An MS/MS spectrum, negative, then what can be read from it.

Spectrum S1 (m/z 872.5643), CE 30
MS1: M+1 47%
[mz:145.696 int:19.1 | mz:281.249 int:100.0 = C18H33O2- | mz:291.198 int:49.5 = C21H25N-• | mz:295.265 int:25.1 = C19H35O2-]
What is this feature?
C46H83NO12P-; most likely C45H82NO10P as [M+HCOO]-. No structure assigned. Likely class: Glycerophospholipids. Eluted at 346 s.
Structure candidates for C46H84NO12P [M-H]-, most likely first: CCCCCCC=CCCCCCCCCCC(=O)OC(COC(=O)CCCC=CCC1C(O)CC(O)OC1C=CC(O)CCCCC)COP(=O)([O-])OCC[N+](C)(C)C 0.05; CCCCCCC=CCCCCCCCCCC(=O)OC(COC(=O)CCCCC(=O)CC1C(O)CC(O)C1C=CC(O)CCCCC)COP(=O)([O-])OCC[N+](C)(C)C 0.04; CCCCCCC=CCCCCCCCCCC(=O)OCC(COP(=O)([O-])OCC[N+](C)(C)C)OC(=O)CCCC=CCC1C(O)CC(O)OC1C=CC(O)CCCCC 0.04; other 0.87

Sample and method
Mass spectrometer: Thermo Orbitrap ID-X Tribrid
Method: negative mode lipidomics, C18
Run type: pooled QC
Run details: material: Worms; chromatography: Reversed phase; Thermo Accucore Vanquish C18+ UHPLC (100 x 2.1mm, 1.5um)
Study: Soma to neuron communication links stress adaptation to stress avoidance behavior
